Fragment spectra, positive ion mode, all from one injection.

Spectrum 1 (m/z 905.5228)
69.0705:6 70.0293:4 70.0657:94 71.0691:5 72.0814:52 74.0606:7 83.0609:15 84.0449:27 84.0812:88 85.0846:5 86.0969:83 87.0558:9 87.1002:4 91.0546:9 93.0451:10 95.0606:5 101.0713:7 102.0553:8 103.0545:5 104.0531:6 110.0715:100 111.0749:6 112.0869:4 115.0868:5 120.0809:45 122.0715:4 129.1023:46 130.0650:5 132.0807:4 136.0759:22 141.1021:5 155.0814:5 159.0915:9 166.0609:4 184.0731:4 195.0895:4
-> Fragments with one fitting formula: 159.0915 C10H11N2+, 130.0650 C9H8N+, 120.0809 C8H10N+, 110.0715 C5H8N3+, 103.0545 C8H7+, 102.0553 C4H8NO2+, 101.0713 C4H9N2O+, 95.0606 C5H7N2+, 93.0451 C5H5N2+, 91.0546 C7H7+, 87.0558 C3H7N2O+, 86.0969 C5H12N+, 84.0812 C5H10N+, 84.0449 C4H6NO+, 83.0609 C4H7N2+, 74.0606 C3H8NO+, 72.0814 C4H10N+, 70.0657 C4H8N+, 69.0705 C5H9+. Retention 5.8 min.

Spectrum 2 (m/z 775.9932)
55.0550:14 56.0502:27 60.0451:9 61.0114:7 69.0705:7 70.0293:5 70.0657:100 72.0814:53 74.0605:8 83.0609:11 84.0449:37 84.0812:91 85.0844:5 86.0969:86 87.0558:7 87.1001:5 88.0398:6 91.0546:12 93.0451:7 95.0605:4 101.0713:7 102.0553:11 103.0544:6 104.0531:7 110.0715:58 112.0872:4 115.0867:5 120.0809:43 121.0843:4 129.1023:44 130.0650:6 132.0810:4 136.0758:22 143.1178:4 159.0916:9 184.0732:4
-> Fragments with one fitting formula: 159.0916 C10H11N2+, 130.0650 C9H8N+, 120.0809 C8H10N+, 110.0715 C5H8N3+, 103.0544 C8H7+, 102.0553 C4H8NO2+, 101.0713 C4H9N2O+, 93.0451 C5H5N2+, 91.0546 C7H7+, 88.0398 C3H6NO2+, 87.0558 C3H7N2O+, 86.0969 C5H12N+, 84.0812 C5H10N+, 84.0449 C4H6NO+, 83.0609 C4H7N2+, 74.0605 C3H8NO+, 72.0814 C4H10N+, 70.0657 C4H8N+, 69.0705 C5H9+, 60.0451 C2H6NO+, 56.0502 C3H6N+, 55.0550 C4H7+. Retention 5.9 min.

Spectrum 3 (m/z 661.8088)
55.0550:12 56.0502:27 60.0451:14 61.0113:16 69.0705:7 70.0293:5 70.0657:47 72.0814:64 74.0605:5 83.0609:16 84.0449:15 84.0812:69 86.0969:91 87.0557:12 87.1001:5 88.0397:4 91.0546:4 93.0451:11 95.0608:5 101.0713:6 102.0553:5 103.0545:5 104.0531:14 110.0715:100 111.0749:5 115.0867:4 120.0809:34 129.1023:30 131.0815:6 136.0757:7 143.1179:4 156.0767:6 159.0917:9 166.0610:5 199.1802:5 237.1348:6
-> Fragments with one fitting formula: 159.0917 C10H11N2+, 156.0767 C6H10N3O2+, 131.0815 C5H11N2O2+, 120.0809 C8H10N+, 110.0715 C5H8N3+, 102.0553 C4H8NO2+, 101.0713 C4H9N2O+, 95.0608 C5H7N2+, 93.0451 C5H5N2+, 87.0557 C3H7N2O+, 86.0969 C5H12N+, 84.0812 C5H10N+, 84.0449 C4H6NO+, 83.0609 C4H7N2+, 72.0814 C4H10N+, 70.0657 C4H8N+, 69.0705 C5H9+, 60.0451 C2H6NO+, 56.0502 C3H6N+, 55.0550 C4H7+. Retention 5.9 min.

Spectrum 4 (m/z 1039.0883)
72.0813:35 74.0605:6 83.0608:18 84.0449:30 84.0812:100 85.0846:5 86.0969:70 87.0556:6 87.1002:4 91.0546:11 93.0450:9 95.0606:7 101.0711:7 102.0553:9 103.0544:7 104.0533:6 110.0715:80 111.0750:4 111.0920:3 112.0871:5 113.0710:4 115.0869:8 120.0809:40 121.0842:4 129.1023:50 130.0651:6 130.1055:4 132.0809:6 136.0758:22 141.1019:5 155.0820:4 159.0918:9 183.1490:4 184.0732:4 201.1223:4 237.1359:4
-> Fragments with one fitting formula: 159.0918 C10H11N2+, 132.0809 C9H10N+, 130.0651 C9H8N+, 120.0809 C8H10N+, 115.0869 C5H11N2O+, 112.0871 C5H10N3+, 110.0715 C5H8N3+, 103.0544 C8H7+, 102.0553 C4H8NO2+, 101.0711 C4H9N2O+, 95.0606 C5H7N2+, 93.0450 C5H5N2+, 91.0546 C7H7+, 87.0556 C3H7N2O+, 86.0969 C5H12N+, 84.0812 C5H10N+, 84.0449 C4H6NO+, 83.0608 C4H7N2+, 74.0605 C3H8NO+, 72.0813 C4H10N+. Retention 5.9 min.

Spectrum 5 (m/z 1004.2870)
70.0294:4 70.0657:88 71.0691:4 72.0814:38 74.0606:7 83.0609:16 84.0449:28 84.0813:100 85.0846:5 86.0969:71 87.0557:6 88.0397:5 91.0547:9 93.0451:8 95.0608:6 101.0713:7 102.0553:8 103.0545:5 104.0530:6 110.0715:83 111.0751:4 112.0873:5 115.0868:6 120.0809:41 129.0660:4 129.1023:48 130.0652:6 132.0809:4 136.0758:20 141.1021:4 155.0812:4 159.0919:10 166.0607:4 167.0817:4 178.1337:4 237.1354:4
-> Fragments with one fitting formula: 159.0919 C10H11N2+, 130.0652 C9H8N+, 120.0809 C8H10N+, 115.0868 C5H11N2O+, 110.0715 C5H8N3+, 103.0545 C8H7+, 102.0553 C4H8NO2+, 101.0713 C4H9N2O+, 95.0608 C5H7N2+, 93.0451 C5H5N2+, 91.0547 C7H7+, 87.0557 C3H7N2O+, 86.0969 C5H12N+, 84.0813 C5H10N+, 84.0449 C4H6NO+, 83.0609 C4H7N2+, 74.0606 C3H8NO+, 72.0814 C4H10N+, 70.0657 C4H8N+. Retention 5.9 min.

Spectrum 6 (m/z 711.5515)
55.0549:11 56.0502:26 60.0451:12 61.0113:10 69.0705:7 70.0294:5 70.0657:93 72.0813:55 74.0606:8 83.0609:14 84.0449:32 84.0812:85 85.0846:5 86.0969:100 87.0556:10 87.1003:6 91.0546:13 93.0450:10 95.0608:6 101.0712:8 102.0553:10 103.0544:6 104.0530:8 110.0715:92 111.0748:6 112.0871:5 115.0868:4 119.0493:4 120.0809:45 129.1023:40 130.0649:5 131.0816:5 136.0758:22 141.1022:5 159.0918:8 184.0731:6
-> Fragments with one fitting formula: 159.0918 C10H11N2+, 131.0816 C5H11N2O2+, 130.0649 C9H8N+, 120.0809 C8H10N+, 112.0871 C5H10N3+, 110.0715 C5H8N3+, 103.0544 C8H7+, 102.0553 C4H8NO2+, 101.0712 C4H9N2O+, 95.0608 C5H7N2+, 93.0450 C5H5N2+, 91.0546 C7H7+, 87.0556 C3H7N2O+, 86.0969 C5H12N+, 84.0812 C5H10N+, 84.0449 C4H6NO+, 83.0609 C4H7N2+, 74.0606 C3H8NO+, 72.0813 C4H10N+, 70.0657 C4H8N+, 70.0294 C3H4NO+, 69.0705 C5H9+, 60.0451 C2H6NO+, 56.0502 C3H6N+, 55.0549 C4H7+. Candidate ion formulas, none certain: C41H71N6O4+, score 0.09. Retention 5.8 min.

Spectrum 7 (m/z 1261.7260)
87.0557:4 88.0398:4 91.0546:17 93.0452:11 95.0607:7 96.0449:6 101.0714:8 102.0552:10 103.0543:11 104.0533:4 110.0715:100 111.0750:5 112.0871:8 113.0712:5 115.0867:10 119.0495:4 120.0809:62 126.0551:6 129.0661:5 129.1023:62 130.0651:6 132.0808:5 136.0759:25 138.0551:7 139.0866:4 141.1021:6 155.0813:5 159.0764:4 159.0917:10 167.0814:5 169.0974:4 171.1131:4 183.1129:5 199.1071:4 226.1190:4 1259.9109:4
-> Fragments with one fitting formula: 159.0917 C10H11N2+, 130.0651 C9H8N+, 120.0809 C8H10N+, 115.0867 C5H11N2O+, 112.0871 C5H10N3+, 110.0715 C5H8N3+, 103.0543 C8H7+, 102.0552 C4H8NO2+, 101.0714 C4H9N2O+, 96.0449 C5H6NO+, 95.0607 C5H7N2+, 93.0452 C5H5N2+, 91.0546 C7H7+. Retention 5.9 min.

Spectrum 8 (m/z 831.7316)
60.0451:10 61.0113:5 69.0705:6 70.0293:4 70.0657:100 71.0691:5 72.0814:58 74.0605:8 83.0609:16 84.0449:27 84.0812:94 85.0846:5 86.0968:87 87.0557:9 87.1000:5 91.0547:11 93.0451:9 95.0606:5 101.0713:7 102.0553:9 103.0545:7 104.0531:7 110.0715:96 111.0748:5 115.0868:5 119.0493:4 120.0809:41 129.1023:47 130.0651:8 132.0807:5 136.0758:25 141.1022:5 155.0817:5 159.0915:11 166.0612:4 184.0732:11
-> Fragments with one fitting formula: 159.0915 C10H11N2+, 130.0651 C9H8N+, 120.0809 C8H10N+, 115.0868 C5H11N2O+, 110.0715 C5H8N3+, 103.0545 C8H7+, 102.0553 C4H8NO2+, 101.0713 C4H9N2O+, 93.0451 C5H5N2+, 91.0547 C7H7+, 87.0557 C3H7N2O+, 86.0968 C5H12N+, 84.0812 C5H10N+, 84.0449 C4H6NO+, 83.0609 C4H7N2+, 74.0605 C3H8NO+, 72.0814 C4H10N+, 70.0657 C4H8N+, 69.0705 C5H9+, 60.0451 C2H6NO+. Retention 5.8 min.

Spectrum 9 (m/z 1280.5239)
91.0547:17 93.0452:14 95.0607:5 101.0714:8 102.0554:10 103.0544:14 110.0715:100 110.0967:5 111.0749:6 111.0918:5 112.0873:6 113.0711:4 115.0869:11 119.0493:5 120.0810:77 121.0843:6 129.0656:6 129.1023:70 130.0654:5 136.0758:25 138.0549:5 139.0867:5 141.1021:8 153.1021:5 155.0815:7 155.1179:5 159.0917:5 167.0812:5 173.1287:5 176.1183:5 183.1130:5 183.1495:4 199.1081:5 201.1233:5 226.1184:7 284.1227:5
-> Fragments with one fitting formula: 129.0656 C5H9N2O2+, 120.0810 C8H10N+, 115.0869 C5H11N2O+, 110.0967 C7H12N+, 110.0715 C5H8N3+, 103.0544 C8H7+, 102.0554 C4H8NO2+, 101.0714 C4H9N2O+, 95.0607 C5H7N2+, 93.0452 C5H5N2+, 91.0547 C7H7+. Retention 6.0 min.

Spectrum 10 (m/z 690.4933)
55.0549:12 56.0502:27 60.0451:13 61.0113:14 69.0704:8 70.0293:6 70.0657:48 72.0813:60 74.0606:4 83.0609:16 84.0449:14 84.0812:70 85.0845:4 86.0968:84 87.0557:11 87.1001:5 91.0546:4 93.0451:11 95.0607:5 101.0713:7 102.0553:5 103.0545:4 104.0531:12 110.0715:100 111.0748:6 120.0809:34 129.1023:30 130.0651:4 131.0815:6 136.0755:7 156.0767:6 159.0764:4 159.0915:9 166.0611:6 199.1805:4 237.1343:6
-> Fragments with one fitting formula: 159.0915 C10H11N2+, 156.0767 C6H10N3O2+, 131.0815 C5H11N2O2+, 120.0809 C8H10N+, 110.0715 C5H8N3+, 101.0713 C4H9N2O+, 95.0607 C5H7N2+, 93.0451 C5H5N2+, 87.0557 C3H7N2O+, 86.0968 C5H12N+, 84.0812 C5H10N+, 84.0449 C4H6NO+, 83.0609 C4H7N2+, 72.0813 C4H10N+, 70.0657 C4H8N+, 70.0293 C3H4NO+, 69.0704 C5H9+, 60.0451 C2H6NO+, 56.0502 C3H6N+, 55.0549 C4H7+. Retention 6.0 min.

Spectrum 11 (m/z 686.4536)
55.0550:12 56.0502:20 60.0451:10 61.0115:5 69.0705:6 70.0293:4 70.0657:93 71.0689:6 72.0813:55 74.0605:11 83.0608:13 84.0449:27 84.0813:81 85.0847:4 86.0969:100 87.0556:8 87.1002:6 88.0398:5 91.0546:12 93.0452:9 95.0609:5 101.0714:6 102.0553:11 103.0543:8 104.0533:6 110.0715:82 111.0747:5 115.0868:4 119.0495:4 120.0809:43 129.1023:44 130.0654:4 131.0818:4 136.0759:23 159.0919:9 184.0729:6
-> Fragments with one fitting formula: 159.0919 C10H11N2+, 120.0809 C8H10N+, 110.0715 C5H8N3+, 103.0543 C8H7+, 102.0553 C4H8NO2+, 101.0714 C4H9N2O+, 93.0452 C5H5N2+, 91.0546 C7H7+, 87.0556 C3H7N2O+, 86.0969 C5H12N+, 84.0813 C5H10N+, 84.0449 C4H6NO+, 83.0608 C4H7N2+, 74.0605 C3H8NO+, 72.0813 C4H10N+, 70.0657 C4H8N+, 69.0705 C5H9+, 60.0451 C2H6NO+, 56.0502 C3H6N+, 55.0550 C4H7+. Retention 5.8 min.

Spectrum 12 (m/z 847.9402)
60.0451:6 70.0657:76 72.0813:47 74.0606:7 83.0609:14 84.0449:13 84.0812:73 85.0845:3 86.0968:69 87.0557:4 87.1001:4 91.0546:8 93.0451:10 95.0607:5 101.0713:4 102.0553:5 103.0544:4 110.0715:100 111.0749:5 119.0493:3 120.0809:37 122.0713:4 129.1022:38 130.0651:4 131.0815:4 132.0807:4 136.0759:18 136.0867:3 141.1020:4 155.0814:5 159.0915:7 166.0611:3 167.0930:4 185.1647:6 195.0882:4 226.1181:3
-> Fragments with one fitting formula: 159.0915 C10H11N2+, 120.0809 C8H10N+, 110.0715 C5H8N3+, 102.0553 C4H8NO2+, 93.0451 C5H5N2+, 91.0546 C7H7+, 86.0968 C5H12N+, 84.0812 C5H10N+, 84.0449 C4H6NO+, 83.0609 C4H7N2+, 74.0606 C3H8NO+, 72.0813 C4H10N+, 70.0657 C4H8N+, 60.0451 C2H6NO+. Retention 5.8 min.

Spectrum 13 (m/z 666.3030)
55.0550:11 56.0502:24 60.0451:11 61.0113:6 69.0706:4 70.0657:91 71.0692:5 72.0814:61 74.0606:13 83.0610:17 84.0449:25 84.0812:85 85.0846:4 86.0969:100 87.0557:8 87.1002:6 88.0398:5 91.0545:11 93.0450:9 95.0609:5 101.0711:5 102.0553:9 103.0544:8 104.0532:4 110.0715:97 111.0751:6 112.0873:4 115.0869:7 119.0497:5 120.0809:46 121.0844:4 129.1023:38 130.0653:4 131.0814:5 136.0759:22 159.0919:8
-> Best ion formula, uncertain: C35H45ClN5O6+. Estimated probability 0.53. Retention 5.9 min.
Fragment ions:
- 55.0550: C4H7+
- 56.0502: C3H6N+
- 60.0451: C2H6NO+
- 70.0657: C4H8N+
- 72.0814: C4H10N+
- 74.0606: C3H8NO+
- 83.0610: C4H7N2+
- 84.0449: C4H6NO+
- 84.0812: C5H10N+
- 86.0969: C5H12N+
- 87.0557: C3H7N2O+
- 88.0398: C3H6NO2+
- 91.0545: C7H7+
- 93.0450: C5H5N2+
- 95.0609: C5H7N2+
- 101.0711: C4H9N2O+
- 102.0553: C4H8NO2+
- 103.0544: C8H7+
- 110.0715: C5H8N3+
- 112.0873: C5H10N3+
- 115.0869: C5H11N2O+
- 119.0497: C8H7O+
- 120.0809: C8H10N+
- 129.1023: C6H13N2O+
- 131.0814: C5H11N2O2+
- 136.0759: C8H10NO+
- 159.0919: C10H11N2+

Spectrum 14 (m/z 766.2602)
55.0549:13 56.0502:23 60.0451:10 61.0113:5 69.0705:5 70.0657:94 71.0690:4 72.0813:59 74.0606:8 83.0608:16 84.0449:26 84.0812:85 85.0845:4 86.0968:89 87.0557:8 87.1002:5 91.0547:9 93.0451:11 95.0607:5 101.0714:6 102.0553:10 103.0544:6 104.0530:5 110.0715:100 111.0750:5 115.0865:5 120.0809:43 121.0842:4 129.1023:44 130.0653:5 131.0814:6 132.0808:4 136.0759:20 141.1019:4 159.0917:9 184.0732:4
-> Fragments with one fitting formula: 159.0917 C10H11N2+, 131.0814 C5H11N2O2+, 130.0653 C9H8N+, 120.0809 C8H10N+, 110.0715 C5H8N3+, 103.0544 C8H7+, 102.0553 C4H8NO2+, 101.0714 C4H9N2O+, 95.0607 C5H7N2+, 93.0451 C5H5N2+, 91.0547 C7H7+, 87.0557 C3H7N2O+, 86.0968 C5H12N+, 84.0812 C5H10N+, 84.0449 C4H6NO+, 83.0608 C4H7N2+, 74.0606 C3H8NO+, 72.0813 C4H10N+, 70.0657 C4H8N+, 60.0451 C2H6NO+, 56.0502 C3H6N+, 55.0549 C4H7+. Retention 5.8 min.

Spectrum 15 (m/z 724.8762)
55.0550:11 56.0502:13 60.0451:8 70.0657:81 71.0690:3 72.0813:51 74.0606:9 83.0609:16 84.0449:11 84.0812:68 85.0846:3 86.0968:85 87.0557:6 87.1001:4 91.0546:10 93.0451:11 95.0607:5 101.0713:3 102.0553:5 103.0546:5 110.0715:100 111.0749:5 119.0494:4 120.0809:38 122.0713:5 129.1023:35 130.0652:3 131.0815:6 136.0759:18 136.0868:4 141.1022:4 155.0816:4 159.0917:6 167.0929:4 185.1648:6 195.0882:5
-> Fragments with one fitting formula: 159.0917 C10H11N2+, 131.0815 C5H11N2O2+, 122.0713 C6H8N3+, 120.0809 C8H10N+, 110.0715 C5H8N3+, 103.0546 C8H7+, 93.0451 C5H5N2+, 91.0546 C7H7+, 87.0557 C3H7N2O+, 86.0968 C5H12N+, 84.0812 C5H10N+, 84.0449 C4H6NO+, 83.0609 C4H7N2+, 74.0606 C3H8NO+, 72.0813 C4H10N+, 70.0657 C4H8N+, 60.0451 C2H6NO+, 56.0502 C3H6N+, 55.0550 C4H7+. Retention 5.8 min.

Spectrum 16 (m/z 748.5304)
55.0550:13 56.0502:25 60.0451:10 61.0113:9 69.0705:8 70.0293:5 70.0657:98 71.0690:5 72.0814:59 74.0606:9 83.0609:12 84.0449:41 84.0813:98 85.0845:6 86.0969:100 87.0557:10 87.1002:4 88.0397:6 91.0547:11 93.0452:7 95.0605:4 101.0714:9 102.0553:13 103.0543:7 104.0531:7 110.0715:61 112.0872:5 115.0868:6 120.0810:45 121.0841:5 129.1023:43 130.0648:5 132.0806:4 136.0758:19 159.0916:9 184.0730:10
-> Fragments with one fitting formula: 159.0916 C10H11N2+, 130.0648 C9H8N+, 120.0810 C8H10N+, 115.0868 C5H11N2O+, 110.0715 C5H8N3+, 103.0543 C8H7+, 102.0553 C4H8NO2+, 101.0714 C4H9N2O+, 93.0452 C5H5N2+, 91.0547 C7H7+, 88.0397 C3H6NO2+, 87.0557 C3H7N2O+, 86.0969 C5H12N+, 84.0813 C5H10N+, 84.0449 C4H6NO+, 83.0609 C4H7N2+, 74.0606 C3H8NO+, 72.0814 C4H10N+, 70.0657 C4H8N+, 69.0705 C5H9+, 60.0451 C2H6NO+, 56.0502 C3H6N+, 55.0550 C4H7+. Retention 5.9 min.

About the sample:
Sample origin: Golden Syrian hamster
MS platform: Q Exactive Plus
Run details: material: spleen; health: infected with Leishmania donovani; method: C8 column, positive mode, Q Exactive Plus; treatment: no antibiotics
Title: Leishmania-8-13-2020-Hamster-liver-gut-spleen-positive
